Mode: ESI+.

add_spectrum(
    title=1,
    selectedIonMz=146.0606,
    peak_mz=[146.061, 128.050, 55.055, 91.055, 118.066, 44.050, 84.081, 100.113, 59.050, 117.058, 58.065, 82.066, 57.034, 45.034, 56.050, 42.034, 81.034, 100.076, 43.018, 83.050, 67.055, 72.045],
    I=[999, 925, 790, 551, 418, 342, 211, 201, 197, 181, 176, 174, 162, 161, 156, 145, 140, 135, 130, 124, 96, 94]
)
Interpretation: The ion is C9H8NO+. Energy setting: 80.

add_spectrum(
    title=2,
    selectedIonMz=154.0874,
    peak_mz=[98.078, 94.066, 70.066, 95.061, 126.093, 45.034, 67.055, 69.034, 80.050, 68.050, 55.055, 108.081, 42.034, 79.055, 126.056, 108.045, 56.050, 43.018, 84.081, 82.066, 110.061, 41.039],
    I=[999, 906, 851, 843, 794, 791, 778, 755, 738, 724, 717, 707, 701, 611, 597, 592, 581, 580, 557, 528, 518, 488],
    ann=["", "C6H8N+", "C4H8N+", "", "C7H12NO+", "C2H5O+", "C5H7+", "C4H5O+", "C5H6N+", "C4H6N+", "C4H7+", "C7H10N+", "C2H4N+", "C6H7+", "C6H8NO2+", "C6H6NO+", "C3H6N+", "C2H3O+", "C5H10N+", "C5H8N+", "C6H8NO+", "C3H5+"]
)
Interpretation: The ion is C8H12NO2+. Confidence 0.92. Energy setting: 80.

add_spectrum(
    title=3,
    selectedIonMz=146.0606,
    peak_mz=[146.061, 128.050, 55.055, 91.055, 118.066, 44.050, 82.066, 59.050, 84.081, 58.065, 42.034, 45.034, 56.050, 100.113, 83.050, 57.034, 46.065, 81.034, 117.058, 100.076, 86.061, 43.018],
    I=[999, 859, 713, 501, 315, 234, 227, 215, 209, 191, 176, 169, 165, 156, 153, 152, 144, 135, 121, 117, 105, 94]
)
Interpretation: The ion is C9H8NO+. Energy setting: 80.

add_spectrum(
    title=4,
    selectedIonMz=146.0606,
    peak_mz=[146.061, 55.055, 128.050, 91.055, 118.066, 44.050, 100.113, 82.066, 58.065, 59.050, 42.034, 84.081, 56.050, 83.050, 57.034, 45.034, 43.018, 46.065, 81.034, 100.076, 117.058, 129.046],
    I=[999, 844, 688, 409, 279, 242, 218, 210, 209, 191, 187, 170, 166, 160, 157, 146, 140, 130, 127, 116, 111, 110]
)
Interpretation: The ion is C9H8NO+. Energy setting: 80.

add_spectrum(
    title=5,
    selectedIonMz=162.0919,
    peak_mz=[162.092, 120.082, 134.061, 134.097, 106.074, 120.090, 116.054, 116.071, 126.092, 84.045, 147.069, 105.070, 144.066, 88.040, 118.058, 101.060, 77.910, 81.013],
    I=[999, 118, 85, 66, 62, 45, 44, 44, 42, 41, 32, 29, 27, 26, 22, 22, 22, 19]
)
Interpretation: The ion is C10H12NO+. Energy setting: 40.

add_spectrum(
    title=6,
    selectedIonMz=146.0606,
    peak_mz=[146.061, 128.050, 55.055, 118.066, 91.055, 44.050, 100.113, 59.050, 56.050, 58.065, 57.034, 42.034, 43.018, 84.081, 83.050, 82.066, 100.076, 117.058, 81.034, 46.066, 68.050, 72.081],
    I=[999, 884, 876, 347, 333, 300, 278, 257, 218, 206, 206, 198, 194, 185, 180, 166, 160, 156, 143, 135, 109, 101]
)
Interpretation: The ion is C9H8NO+. Energy setting: 80.

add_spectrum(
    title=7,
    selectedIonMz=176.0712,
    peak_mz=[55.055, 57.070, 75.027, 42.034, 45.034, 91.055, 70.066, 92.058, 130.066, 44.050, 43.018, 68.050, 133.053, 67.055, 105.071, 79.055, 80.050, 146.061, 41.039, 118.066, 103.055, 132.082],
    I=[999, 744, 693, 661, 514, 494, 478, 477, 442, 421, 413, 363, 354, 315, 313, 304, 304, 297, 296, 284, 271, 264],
    ann=["C4H7+", "", "", "C2H4N+", "C2H5O+", "C7H7+", "", "", "C9H8N+", "C2H6N+", "C2H3O+", "C4H6N+", "C8H7NO+•", "C5H7+", "C8H9+", "C6H7+", "C5H6N+", "C9H8NO+", "C3H5+", "C8H8N+", "C8H7+", "C9H10N+"]
)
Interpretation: Likely formula C10H9NO2 ([M+H]+, ion C10H10NO2+). Confidence 0.76. Energy setting: 90.

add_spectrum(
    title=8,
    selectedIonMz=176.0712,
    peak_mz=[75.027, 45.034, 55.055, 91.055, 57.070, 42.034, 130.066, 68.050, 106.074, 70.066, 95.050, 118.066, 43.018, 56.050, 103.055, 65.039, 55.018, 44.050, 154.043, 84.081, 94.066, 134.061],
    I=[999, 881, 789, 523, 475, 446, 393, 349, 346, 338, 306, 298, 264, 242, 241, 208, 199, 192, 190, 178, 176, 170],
    ann=["", "C2H5O+", "C4H7+", "C7H7+", "", "C2H4N+", "C9H8N+", "C4H6N+", "", "", "C6H7O+", "C8H8N+", "C2H3O+", "C3H6N+", "C8H7+", "C5H5+", "C3H3O+", "C2H6N+", "", "", "C6H8N+", "C8H8NO+"]
)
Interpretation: The ion is C10H10NO2+. Confidence 0.99. Energy setting: 90.

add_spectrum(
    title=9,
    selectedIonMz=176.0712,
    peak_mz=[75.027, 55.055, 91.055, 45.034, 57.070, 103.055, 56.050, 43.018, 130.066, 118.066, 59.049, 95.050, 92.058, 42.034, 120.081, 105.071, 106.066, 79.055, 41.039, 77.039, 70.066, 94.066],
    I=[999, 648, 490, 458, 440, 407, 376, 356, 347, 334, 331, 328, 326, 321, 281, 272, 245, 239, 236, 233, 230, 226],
    ann=["", "C4H7+", "C7H7+", "C2H5O+", "", "C8H7+", "C3H6N+", "C2H3O+", "C9H8N+", "C8H8N+", "", "C6H7O+", "", "C2H4N+", "C8H10N+", "C8H9+", "C7H8N+", "C6H7+", "C3H5+", "C6H5+", "", "C6H8N+"]
)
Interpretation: The ion is C10H10NO2+. Confidence 0.99. Energy setting: 90.

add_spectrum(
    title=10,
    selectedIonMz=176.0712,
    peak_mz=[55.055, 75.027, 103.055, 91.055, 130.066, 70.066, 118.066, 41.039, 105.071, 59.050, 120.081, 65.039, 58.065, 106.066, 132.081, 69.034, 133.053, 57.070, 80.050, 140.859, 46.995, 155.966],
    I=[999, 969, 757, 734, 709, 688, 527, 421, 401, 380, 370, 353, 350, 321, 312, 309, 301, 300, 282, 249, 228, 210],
    ann=["C4H7+", "", "C8H7+", "C7H7+", "C9H8N+", "", "C8H8N+", "C3H5+", "C8H9+", "", "C8H10N+", "C5H5+", "", "C7H8N+", "C9H10N+", "C4H5O+", "C8H7NO+•", "", "C5H6N+", "", "", ""]
)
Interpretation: Likely formula C10H9NO2 ([M+H]+, ion C10H10NO2+). Confidence 0.74. Energy setting: 90.

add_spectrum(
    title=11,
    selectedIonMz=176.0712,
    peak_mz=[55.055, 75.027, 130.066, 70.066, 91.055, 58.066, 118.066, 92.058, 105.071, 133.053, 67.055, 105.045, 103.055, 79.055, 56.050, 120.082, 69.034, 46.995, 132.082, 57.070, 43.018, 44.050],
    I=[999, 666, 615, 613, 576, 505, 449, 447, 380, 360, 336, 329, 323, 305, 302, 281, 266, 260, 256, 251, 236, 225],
    ann=["C4H7+", "", "C9H8N+", "", "C7H7+", "", "C8H8N+", "", "C8H9+", "C8H7NO+•", "C5H7+", "", "C8H7+", "C6H7+", "C3H6N+", "C8H10N+", "C4H5O+", "", "C9H10N+", "", "C2H3O+", "C2H6N+"]
)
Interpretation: Likely formula C10H9NO2 ([M+H]+, ion C10H10NO2+). Confidence 0.75. Energy setting: 90.

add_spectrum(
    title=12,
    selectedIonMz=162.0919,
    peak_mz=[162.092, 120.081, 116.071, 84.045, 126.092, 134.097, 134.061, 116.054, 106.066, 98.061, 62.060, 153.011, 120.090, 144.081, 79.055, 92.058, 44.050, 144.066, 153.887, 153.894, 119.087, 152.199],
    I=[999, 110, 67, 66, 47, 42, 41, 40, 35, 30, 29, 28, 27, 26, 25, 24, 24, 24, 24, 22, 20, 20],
    ann=["C10H12NO+ (precursor)", "C8H10N+", "", "C4H6NO+", "", "C9H12N+", "C8H8NO+", "", "C7H8N+", "C5H8NO+", "C2H8NO+", "", "", "C10H10N+", "C6H7+", "", "C2H6N+", "", "", "", "C9H11+", ""]
)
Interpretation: Likely formula C10H11NO ([M+H]+, ion C10H12NO+). Confidence 0.81. Energy setting: 40.

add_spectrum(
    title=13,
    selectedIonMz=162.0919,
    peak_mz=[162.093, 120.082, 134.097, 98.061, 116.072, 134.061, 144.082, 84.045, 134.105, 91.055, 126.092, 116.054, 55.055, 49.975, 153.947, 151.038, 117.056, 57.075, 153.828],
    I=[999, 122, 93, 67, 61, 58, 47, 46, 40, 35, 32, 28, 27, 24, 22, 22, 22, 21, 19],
    ann=["C10H12NO+ (precursor)", "C8H10N+", "C9H12N+", "C5H8NO+", "", "C8H8NO+", "C10H10N+", "C4H6NO+", "", "C7H7+", "", "", "C4H7+", "", "", "", "", "", ""]
)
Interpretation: Likely formula C10H11NO ([M+H]+, ion C10H12NO+). Confidence 0.76. Energy setting: 40.
Possible structures for C10H11NO [M+H]+ (probability): 1,3,4,8-tetrahydrocyclohepta[b]pyridin-2-one, O=C1CCC2=CC=CCC=C2N1 0.16; CC=C1C(=N)C=CC=C1C(C)=O 0.06; 1,3,4,7-tetrahydrocyclohepta[b]pyridin-2-one, O=C1CCC2=C(C=CCC=C2)N1 0.05; something else 0.73

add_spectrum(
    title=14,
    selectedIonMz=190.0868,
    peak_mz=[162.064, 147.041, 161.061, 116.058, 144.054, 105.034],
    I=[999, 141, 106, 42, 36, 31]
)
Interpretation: The ion is C11H12NO2+. This scan alone may not settle the call. Much of the strong signal is not assigned to this ion. Energy setting: 60.

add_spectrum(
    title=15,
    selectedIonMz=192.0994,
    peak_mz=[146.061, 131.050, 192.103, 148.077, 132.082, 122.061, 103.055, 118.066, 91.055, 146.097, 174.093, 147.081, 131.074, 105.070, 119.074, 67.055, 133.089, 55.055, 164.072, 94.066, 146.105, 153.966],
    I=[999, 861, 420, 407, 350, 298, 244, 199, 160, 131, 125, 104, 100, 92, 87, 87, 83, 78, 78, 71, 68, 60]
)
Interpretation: Fragments with one fitting formula: 122.061 C7H8NO+, 118.066 C8H8N+, 94.066 C6H8N+, 67.055 C5H7+, 55.055 C4H7+. Energy setting: 60.

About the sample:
MS platform: Thermo Orbitrap Exploris 480
Study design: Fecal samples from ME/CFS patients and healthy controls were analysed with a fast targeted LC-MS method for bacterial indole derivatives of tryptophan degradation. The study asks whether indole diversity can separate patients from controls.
Material: feces
Extract: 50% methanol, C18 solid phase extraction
Clinical group: ME/CFS patient
This injection: condition: MECFS; sample source: Fecal sample
Title: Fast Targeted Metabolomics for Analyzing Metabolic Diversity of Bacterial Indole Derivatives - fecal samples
